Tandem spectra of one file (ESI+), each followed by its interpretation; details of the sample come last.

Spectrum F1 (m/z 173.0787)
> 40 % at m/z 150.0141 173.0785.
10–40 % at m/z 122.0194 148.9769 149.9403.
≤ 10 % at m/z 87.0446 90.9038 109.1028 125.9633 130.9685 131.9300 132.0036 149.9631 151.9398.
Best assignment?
Best ion formula, uncertain: C6H14NaO4+. This spectrum alone may not be enough to confirm it. Observed at 1.0 min.

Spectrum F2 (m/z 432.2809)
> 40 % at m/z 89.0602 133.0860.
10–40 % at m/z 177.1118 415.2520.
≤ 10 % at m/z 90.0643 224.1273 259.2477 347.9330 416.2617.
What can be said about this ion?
Likely Nonaethylene glycol, OCCOCCOCCOCCOCCOCCOCCOCCOCCO (C18H38O10, [M+NH4]+). Class: Organooxygen compounds. Observed at 2.0 min.
Assigned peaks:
- 89.0602 = C4H9O2+ (piece *CCOCCO)
- 133.0860 = C6H13O3+ (piece *CCOCCOCCO)
- 177.1118 = C8H17O4+ (piece *CCOCCOCCOCCO)
- 415.2520 = C18H39O10+ (NH3 lost)
Candidates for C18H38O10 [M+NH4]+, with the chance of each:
- 87% Nonaethylene glycol, OCCOCCOCCOCCOCCOCCOCCOCCOCCO
- 13% something else

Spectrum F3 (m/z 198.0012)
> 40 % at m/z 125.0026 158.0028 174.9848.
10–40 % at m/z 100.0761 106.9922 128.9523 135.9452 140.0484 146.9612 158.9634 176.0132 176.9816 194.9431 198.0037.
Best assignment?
Likely calcium adduct ion: CaC7H10O2S+. A better scan would help confirm this. Observed at 2.0 min.

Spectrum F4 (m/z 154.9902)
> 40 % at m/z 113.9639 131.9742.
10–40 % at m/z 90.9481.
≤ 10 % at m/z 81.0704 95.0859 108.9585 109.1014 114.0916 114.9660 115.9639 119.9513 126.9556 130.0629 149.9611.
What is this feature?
Likely iron adduct ion: FeC4H7N2O+. Observed at 2.0 min.

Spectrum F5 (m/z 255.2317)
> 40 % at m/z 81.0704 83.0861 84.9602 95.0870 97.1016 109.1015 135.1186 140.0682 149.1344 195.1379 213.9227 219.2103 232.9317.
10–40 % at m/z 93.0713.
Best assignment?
The ion is C16H31O2+. Observed at 1.3 min.
Assigned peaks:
- 81.0704 = C6H9+ (C10H22O2 lost)
- 83.0861 = C6H11+ (C10H20O2 lost)
- 93.0713 = C7H9+ (C9H22O2 lost)
- 95.0870 = C7H11+ (C9H20O2 lost)
- 97.1016 = C7H13+ (C9H18O2 lost)
- 109.1015 = C8H13+ (C8H18O2 lost)
- 219.2103 = C16H27+ (2 H2O lost)

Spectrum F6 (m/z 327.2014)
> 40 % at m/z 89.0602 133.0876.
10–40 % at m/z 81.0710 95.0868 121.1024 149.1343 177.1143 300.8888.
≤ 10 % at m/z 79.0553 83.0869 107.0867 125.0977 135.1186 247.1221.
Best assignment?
[M+H]+ of C14H30O8; best candidate, uncertain: heptaethylene glycol, OCCOCCOCCOCCOCCOCCOCCO. Class: Organooxygen compounds. Observed at 1.2 min.
Assigned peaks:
- 79.0553 = C6H7+
- 81.0710 = C6H9+
- 83.0869 = C6H11+
- 89.0602 = C4H9O2+
- 95.0868 = C7H11+
- 107.0867 = C8H11+
- 121.1024 = C9H13+
- 125.0977 = C8H13O+
Candidates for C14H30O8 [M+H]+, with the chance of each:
- 67% heptaethylene glycol, OCCOCCOCCOCCOCCOCCOCCO
- 33% something else

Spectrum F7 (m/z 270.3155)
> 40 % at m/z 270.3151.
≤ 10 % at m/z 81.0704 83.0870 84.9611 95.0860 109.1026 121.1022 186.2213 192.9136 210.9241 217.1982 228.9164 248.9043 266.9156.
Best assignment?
The ion is C18H40N+. Observed at 1.3 min.

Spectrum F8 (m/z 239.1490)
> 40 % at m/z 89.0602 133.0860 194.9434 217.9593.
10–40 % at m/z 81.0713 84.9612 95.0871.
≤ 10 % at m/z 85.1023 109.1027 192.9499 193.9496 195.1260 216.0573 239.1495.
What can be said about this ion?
[M+H]+ of C10H22O6; probably pentaethylene glycol, OCCOCCOCCOCCOCCO or a near isomer. Class: Organooxygen compounds. Observed at 1.6 min.
Assigned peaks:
- 81.0713 = C6H9+ (C4H14O6 lost)
- 85.1023 = C6H13+ (C4H10O6 lost)
- 89.0602 = C4H9O2+ (C6H14O4 lost)
- 95.0871 = C7H11+ (C3H12O6 lost)
- 109.1027 = C8H13+ (C2H10O6 lost)
- 133.0860 = C6H13O3+ (C4H10O3 lost)
- 239.1495 = precursor
Candidates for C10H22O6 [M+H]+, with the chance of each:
- 38% pentaethylene glycol, OCCOCCOCCOCCOCCO
- 62% something else

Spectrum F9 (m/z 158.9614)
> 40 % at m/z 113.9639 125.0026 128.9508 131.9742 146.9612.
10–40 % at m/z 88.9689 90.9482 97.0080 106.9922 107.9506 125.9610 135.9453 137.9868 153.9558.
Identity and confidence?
Likely inorganic or metal-containing ion. Observed at 1.2 min.

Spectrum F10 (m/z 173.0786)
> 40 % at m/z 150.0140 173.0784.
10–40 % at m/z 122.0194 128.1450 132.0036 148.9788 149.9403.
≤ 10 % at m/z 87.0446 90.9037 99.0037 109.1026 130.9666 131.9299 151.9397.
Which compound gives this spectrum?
Best ion formula, uncertain: C6H14NaO4+. This spectrum alone may not be enough to confirm it. Much of the strong signal is not assigned to this ion. Observed at 1.7 min.

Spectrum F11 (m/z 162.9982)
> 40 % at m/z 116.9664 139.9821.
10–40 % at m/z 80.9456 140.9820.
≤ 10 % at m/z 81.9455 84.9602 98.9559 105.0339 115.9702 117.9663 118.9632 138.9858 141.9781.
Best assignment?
Likely inorganic or metal-containing ion. Observed at 1.7 min.

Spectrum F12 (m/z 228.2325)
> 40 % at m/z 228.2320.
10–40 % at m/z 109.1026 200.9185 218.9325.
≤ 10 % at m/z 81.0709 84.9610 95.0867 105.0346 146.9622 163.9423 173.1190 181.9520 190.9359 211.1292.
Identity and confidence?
Best ion formula, uncertain: C14H30NO+. This spectrum alone may not be enough to confirm it. Observed at 1.6 min.

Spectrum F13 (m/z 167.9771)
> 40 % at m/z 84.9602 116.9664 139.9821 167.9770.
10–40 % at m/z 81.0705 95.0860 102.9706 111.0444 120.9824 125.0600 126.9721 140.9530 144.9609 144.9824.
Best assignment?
Likely inorganic or metal-containing ion. Observed at 0.9 min.

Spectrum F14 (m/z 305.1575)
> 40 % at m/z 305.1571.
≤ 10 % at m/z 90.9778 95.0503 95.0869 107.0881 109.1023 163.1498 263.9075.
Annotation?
The ion is C12H26NaO7+. Class: Organooxygen compounds. Another ion of the same compound would help confirm this. Observed at 1.7 min.
Assigned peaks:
- 95.0503 = C6H7O+
- 95.0869 = C7H11+
- 109.1023 = C8H13+ (C4H13NaO7 lost)
- 163.1498 = C12H19+ (H7NaO7 lost)
- 305.1571 = precursor

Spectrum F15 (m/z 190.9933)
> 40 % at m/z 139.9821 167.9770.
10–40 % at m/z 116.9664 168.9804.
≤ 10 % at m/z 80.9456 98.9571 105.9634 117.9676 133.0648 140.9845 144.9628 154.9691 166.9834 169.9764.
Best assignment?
Likely inorganic or metal-containing ion. Observed at 0.9 min.

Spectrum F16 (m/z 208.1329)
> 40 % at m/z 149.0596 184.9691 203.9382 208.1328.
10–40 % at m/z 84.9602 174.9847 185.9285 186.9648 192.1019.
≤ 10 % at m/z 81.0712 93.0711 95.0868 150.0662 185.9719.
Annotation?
Best ion formula, uncertain: C12H18NO2+. Much of the strong signal is not assigned to this ion. Observed at 1.4 min.

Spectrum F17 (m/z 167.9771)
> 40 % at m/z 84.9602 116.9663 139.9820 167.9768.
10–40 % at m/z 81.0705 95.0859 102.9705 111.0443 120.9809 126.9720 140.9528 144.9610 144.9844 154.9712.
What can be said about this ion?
Likely inorganic or metal-containing ion. Observed at 1.4 min.

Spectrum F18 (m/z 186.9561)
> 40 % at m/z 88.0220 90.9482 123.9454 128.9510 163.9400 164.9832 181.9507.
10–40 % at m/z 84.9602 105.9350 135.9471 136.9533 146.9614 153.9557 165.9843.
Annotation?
Likely inorganic or metal-containing ion. Observed at 1.5 min.

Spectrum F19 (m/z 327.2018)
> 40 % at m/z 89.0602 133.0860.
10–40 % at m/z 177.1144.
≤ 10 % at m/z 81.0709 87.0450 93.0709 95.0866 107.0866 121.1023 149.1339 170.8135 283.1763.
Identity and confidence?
[M+H]+ of C14H30O8; best candidate, uncertain: heptaethylene glycol, OCCOCCOCCOCCOCCOCCOCCO. Class: Organooxygen compounds. Observed at 1.9 min.
Assigned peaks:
- 81.0709 = C6H9+
- 87.0450 = C4H7O2+
- 89.0602 = C4H9O2+
- 93.0709 = C7H9+
- 95.0866 = C7H11+
- 107.0866 = C8H11+
- 121.1023 = C9H13+
- 133.0860 = C6H13O3+ (C8H18O5 lost)
- 149.1339 = C11H17+ (C3H14O8 lost)
- 283.1763 = C12H27O7+ (C2H4O lost)
Candidates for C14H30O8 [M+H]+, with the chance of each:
- 64% heptaethylene glycol, OCCOCCOCCOCCOCCOCCOCCO
- 36% something else

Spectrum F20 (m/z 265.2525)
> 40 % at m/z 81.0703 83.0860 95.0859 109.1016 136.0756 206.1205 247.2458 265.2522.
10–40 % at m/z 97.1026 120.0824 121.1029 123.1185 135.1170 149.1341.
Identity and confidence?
By mass alone: 149.1341 C11H17+, 135.1170 C10H15+, 123.1185 C9H15+, 121.1029 C9H13+, 109.1016 C8H13+, 97.1026 C7H13+, 95.0859 C7H11+, 83.0860 C6H11+, 81.0703 C6H9+. Observed at 1.4 min.

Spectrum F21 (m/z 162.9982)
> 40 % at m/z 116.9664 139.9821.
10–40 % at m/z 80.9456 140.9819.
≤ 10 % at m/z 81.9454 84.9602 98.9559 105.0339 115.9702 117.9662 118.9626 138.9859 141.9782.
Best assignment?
Likely inorganic or metal-containing ion. Observed at 0.9 min.

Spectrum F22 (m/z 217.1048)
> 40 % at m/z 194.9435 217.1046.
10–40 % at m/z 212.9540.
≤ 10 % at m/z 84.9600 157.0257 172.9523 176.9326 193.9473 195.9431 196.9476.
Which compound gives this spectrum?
Likely inorganic or metal-containing ion. Observed at 1.1 min.

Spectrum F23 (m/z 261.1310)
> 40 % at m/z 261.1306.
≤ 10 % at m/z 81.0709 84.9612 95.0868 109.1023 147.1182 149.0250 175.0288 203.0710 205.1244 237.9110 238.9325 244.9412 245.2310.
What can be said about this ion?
The ion is C10H22NaO6+. Another ion of the same compound would help confirm this. Observed at 1.9 min.

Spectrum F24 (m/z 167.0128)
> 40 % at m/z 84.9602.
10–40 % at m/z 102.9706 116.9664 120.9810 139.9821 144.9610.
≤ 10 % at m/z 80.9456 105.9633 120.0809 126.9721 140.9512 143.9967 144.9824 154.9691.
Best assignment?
Likely inorganic or metal-containing ion. Observed at 1.5 min.

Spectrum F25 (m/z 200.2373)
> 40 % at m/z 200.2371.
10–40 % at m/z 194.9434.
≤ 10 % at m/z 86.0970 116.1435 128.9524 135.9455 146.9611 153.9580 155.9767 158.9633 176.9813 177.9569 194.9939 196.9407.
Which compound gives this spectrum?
Likely inorganic or metal-containing ion. Observed at 1.4 min.

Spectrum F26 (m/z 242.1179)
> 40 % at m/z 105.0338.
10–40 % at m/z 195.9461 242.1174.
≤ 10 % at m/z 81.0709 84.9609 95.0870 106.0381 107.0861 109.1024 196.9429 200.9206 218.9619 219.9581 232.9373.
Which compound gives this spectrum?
Formula candidates: C15H16NO2+ (score 0.83, explains 52%). Top candidate: [M+H]+ of C15H15NO2. Assuming C15H16NO2+: main product ions: 105.0338 C7H5O+, 95.0870 C7H11+, 81.0709 C6H9+. Observed at 1.4 min.

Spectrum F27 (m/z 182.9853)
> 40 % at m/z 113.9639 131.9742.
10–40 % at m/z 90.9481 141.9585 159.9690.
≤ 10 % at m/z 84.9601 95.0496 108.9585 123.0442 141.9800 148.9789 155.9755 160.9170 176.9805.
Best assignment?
Likely inorganic or metal-containing ion. Observed at 1.4 min.

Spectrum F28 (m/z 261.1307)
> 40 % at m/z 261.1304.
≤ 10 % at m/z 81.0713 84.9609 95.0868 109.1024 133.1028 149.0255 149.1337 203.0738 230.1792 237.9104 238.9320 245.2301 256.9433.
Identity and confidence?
The ion is C10H22NaO6+. Another ion of the same compound would help confirm this. Observed at 1.5 min.

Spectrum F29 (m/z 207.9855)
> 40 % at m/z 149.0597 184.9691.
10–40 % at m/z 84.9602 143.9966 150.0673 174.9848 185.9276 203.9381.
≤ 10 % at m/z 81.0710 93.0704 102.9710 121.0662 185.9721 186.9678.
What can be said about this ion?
Likely inorganic or metal-containing ion. Observed at 2.0 min.

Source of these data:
MS platform: Q Exactive
Study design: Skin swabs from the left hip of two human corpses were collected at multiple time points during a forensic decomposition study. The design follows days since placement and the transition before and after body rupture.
Run details: run type: blank
Project: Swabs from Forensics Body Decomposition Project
